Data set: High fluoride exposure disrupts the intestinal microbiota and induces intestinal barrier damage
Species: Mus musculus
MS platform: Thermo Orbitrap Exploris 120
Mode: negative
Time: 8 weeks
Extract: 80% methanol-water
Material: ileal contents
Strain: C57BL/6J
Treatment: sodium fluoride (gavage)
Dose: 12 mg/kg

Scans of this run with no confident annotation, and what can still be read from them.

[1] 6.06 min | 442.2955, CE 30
74.0245 [20]
100.9334 [57]
107.0501 [80] (C7H7O-)
108.0535 [21]
119.0501 [19]
153.9599 [22]
163.0396 [60] (C9H7O3-)
164.0431 [36]
180.0663 [999] (C9H10NO3-)
181.0697 [404]
279.2511 [21]
290.2495 [25]
291.2511 [46]
293.2681 [20]
337.2556 [22]
359.1532 [61]
369.1916 [42]
381.1924 [26]
398.3055 [79] (C26H40NO2- loss of CO2)
399.3087 [382]
427.2156 [25]
442.2965 [150] (precursor)
Annotation: Tentatively the lipid FA 18:2 amide of tyrosine (C27H41NO4, [M-H]-). (p = 0.64)

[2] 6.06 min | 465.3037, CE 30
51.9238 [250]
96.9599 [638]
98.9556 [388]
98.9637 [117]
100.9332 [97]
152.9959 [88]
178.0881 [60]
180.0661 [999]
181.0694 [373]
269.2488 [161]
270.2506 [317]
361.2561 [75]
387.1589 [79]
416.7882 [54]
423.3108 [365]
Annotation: Best ion formula, uncertain: C27H45O4S-. Some main peaks are unassigned, so the spectrum may be mixed.

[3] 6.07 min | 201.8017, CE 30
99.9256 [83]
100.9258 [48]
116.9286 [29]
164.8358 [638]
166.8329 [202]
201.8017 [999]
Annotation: Reads as inorganic or metal-containing ion. (p = 0.80)

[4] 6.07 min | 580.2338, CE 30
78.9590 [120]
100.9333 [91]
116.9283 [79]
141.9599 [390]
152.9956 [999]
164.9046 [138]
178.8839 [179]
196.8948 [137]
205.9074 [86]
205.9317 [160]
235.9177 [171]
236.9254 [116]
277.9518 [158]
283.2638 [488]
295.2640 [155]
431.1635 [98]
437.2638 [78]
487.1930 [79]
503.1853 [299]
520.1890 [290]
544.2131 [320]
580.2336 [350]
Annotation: Neutral losses: 2 H2O to 544.2131. Formula candidates: C25H43NO10PS- (score 0.12, explains 74%). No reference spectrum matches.

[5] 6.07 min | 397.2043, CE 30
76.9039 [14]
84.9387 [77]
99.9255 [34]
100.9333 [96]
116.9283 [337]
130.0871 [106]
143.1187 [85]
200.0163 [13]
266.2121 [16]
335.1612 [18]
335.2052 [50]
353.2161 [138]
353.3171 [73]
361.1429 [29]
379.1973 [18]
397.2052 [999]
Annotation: No confident formula. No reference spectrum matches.

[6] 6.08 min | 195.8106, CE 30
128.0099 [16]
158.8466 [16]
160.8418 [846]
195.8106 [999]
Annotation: Reads as inorganic or metal-containing ion. A better scan would help confirm this. (p = 0.74)

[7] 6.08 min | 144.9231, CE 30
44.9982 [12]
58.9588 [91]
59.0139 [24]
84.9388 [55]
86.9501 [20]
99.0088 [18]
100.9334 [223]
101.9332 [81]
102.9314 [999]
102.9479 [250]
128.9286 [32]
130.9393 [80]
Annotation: Reads as inorganic or metal-containing ion. (p = 0.80)

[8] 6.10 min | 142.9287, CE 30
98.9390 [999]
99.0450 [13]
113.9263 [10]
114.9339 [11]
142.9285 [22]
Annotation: Reads as inorganic or metal-containing ion. (p = 0.80)
